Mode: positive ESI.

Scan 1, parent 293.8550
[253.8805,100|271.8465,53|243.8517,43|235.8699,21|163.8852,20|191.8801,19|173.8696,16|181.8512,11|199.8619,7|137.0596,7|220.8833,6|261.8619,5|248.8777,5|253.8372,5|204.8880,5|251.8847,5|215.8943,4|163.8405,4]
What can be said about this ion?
Reads as inorganic or metal-containing ion. Estimated probability 0.80. tR 15.0 min.

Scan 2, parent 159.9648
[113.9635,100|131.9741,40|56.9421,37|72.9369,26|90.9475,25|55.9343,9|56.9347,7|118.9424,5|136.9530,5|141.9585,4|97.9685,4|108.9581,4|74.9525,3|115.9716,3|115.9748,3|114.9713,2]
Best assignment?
Reads as inorganic or metal-containing ion. Estimated probability 0.80. tR 1.4 min.

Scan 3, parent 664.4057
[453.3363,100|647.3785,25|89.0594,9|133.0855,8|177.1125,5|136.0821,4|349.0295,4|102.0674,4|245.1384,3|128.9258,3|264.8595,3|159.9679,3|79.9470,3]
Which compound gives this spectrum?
Neutral losses: NH3 to 647.3785. Likely CC1(C(=O)O)CCC2(C)CCC3(C)C(=CC(=O)C4C5(C)CCC(OC6OC(C(=O)O)C(O)C(O)C6O)C(C)(C)C5CCC43C)C2C1 or a close isomer (C36H54O10, [M+NH4]+). Estimated probability 0.80. tR 7.5 min.
Possible structures for C36H54O10 [M+NH4]+ (probability): 0.13 CC1(C(=O)O)CCC2(C)CCC3(C)C(=CC(=O)C4C5(C)CCC(OC6OC(C(=O)O)C(O)C(O)C6O)C(C)(C)C5CCC43C)C2C1; 0.87 something else

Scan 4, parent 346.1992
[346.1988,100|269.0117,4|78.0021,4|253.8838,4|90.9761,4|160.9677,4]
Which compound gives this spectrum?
Ion formula probably C18H29NNaO4+. This ion alone may not settle the call. tR 6.0 min.

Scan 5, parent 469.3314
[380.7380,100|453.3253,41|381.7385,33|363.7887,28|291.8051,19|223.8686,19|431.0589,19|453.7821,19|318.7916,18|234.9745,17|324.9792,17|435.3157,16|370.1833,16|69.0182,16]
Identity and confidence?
The ion is C30H45O4+. A better scan would help confirm this. Much of the strong signal is not assigned to this ion. tR 6.6 min.

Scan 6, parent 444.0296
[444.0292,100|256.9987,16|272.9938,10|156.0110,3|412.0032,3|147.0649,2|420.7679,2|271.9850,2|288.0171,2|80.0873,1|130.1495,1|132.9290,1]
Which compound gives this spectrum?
Neutral losses: CH4O to 412.0032. Ranked ion formulas (unconfirmed): C19H11FN3O7S+, score 0.42; C17H15N3NaO6S2+, score 0.14. tR 4.7 min.

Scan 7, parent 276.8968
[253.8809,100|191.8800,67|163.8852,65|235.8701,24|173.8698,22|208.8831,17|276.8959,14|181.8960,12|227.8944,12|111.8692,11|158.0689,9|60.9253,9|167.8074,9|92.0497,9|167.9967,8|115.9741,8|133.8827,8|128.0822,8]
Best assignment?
Reads as inorganic or metal-containing ion. Estimated probability 0.80. tR 5.0 min.

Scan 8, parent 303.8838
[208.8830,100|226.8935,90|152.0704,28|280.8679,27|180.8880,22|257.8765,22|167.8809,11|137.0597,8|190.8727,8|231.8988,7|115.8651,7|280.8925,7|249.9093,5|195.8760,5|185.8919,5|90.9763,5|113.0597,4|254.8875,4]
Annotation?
Reads as inorganic or metal-containing ion. Estimated probability 0.80. tR 9.1 min.

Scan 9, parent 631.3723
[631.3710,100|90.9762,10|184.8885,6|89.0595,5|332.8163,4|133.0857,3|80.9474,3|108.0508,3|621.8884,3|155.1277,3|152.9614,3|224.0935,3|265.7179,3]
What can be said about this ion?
The ion is C36H52N2NaO6+. This ion alone may not settle the call. tR 10.3 min.

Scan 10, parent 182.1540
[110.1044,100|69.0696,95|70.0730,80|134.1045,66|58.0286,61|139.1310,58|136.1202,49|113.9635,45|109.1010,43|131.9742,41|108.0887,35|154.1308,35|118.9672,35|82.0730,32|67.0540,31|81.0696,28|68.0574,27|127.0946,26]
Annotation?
Assigned ions: 109.1010 C8H13+, 81.0696 C6H9+, 69.0696 C5H9+, 67.0540 C5H7+, 58.0286 C2H4NO+. C11H20NO+; most likely C11H19NO as [M+H]+. No structure assigned. Much of the strong signal is not assigned to this ion. tR 8.9 min.

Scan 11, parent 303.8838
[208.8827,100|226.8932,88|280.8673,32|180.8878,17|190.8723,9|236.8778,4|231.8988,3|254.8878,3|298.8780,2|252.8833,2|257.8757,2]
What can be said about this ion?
Reads as inorganic or metal-containing ion. Estimated probability 0.80. tR 5.5 min.

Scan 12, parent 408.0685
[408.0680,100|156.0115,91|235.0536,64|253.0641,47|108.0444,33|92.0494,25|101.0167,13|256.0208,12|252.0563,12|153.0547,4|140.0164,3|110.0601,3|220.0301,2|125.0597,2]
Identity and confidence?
Ion formula probably C17H18N3O5S2+. Estimated probability 0.66. tR 3.9 min.

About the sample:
MS platform: Orbitrap Fusion Lumos
Preparation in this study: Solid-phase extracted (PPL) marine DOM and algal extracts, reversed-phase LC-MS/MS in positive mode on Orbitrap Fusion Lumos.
Run type: pooled QC
Method: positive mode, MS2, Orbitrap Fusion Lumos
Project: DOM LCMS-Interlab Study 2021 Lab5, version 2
